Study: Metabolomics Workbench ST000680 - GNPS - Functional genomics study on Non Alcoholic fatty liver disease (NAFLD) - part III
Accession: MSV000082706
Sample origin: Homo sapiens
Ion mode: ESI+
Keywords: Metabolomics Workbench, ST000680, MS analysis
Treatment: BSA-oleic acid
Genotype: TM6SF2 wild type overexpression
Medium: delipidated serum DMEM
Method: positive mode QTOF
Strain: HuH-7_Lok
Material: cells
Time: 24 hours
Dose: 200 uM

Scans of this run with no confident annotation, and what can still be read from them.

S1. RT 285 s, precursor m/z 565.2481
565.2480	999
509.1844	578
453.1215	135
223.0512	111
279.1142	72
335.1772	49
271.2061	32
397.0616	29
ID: Tentative composition C29H43O7P2+.
Annotated peaks: 223.0512 C11H12O3P+ | 271.2061 C19H27O+ | 279.1142 C15H20O3P+ | 397.0616 C17H19O7P2+ | 453.1215 C21H27O7P2+ | 509.1844 C25H35O7P2+ loss of C4H8 | 565.2480 C29H43O7P2+ (precursor)

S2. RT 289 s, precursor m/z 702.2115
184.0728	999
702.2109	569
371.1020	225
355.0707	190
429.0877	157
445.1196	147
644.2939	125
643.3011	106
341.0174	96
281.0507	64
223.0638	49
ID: Reads as siloxane background ion.

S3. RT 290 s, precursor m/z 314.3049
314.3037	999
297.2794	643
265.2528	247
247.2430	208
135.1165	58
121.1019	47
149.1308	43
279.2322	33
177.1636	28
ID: Likely the lipid FA 18:1 methyl ester (C19H36O2, [M+NH4]+).
Annotated peaks: 121.1019 C9H13+ | 135.1165 C10H15+ | 247.2430 C18H31+ loss of CH9NO2 | 265.2528 C18H33O+ loss of CH7NO | 297.2794 C19H37O2+ loss of NH3 | 314.3037 C19H40NO2+ (precursor)

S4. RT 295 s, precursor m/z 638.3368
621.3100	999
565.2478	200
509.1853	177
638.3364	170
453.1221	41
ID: Tentative composition C33H54NO7P2+.
Annotated peaks: 453.1221 C21H27O7P2+ | 509.1853 C25H35O7P2+ | 565.2478 C29H43O7P2+ loss of C4H11N | 621.3100 C33H51O7P2+ loss of NH3 | 638.3364 C33H54NO7P2+ (precursor)
Chance of each structure for C33H50O7P2 [M+NH4]+: CC(C)(C)c1ccc(OP2OCC3(CO2)COP(=O)(Oc2ccc(C(C)(C)C)cc2C(C)(C)C)OC3)c(C(C)(C)C)c1: 39% | something else: 61%

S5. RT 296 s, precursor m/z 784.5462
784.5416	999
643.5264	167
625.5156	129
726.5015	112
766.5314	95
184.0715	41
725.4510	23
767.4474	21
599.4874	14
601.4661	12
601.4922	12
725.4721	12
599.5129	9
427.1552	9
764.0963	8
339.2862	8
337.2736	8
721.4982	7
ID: Tentative composition C43H79NO9P+. Likely class: Glycerophospholipids.
Annotated peaks: 184.0715 C9H12O4+• | 337.2736 C21H37O3+ | 599.5129 C36H72O4P+ | 643.5264 C41H71O5+ | 725.4721 C40H70O9P+ loss of C3H9N | 726.5015 C40H73NO8P+ loss of C3H6O | 766.5314 C43H77NO8P+ loss of H2O | 784.5416 C43H79NO9P+ (precursor)

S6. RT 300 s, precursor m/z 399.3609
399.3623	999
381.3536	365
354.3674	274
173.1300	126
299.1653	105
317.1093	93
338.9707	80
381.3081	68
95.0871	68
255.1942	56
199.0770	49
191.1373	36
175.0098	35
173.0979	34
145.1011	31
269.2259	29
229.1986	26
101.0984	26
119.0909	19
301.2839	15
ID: Tentative composition C28H47O+.

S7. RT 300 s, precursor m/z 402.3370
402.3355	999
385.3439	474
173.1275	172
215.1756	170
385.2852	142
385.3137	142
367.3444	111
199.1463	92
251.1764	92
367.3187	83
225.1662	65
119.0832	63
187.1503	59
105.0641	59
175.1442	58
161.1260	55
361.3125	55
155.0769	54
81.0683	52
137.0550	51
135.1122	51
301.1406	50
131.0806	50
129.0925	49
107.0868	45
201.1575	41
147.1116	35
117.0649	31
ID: Tentative composition C26H44NO2+. This scan alone may not settle the call.

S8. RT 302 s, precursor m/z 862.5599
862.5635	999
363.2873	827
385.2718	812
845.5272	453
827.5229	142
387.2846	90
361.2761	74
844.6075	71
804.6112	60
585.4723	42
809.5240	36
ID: Tentative composition C48H81NO10P+.
Annotated peaks: 363.2873 C23H39O3+ | 585.4723 C34H65O7+ | 827.5229 C48H76O9P+ loss of H2O + NH3 | 845.5272 C48H78O10P+ loss of NH3 | 862.5635 C48H81NO10P+ (precursor)
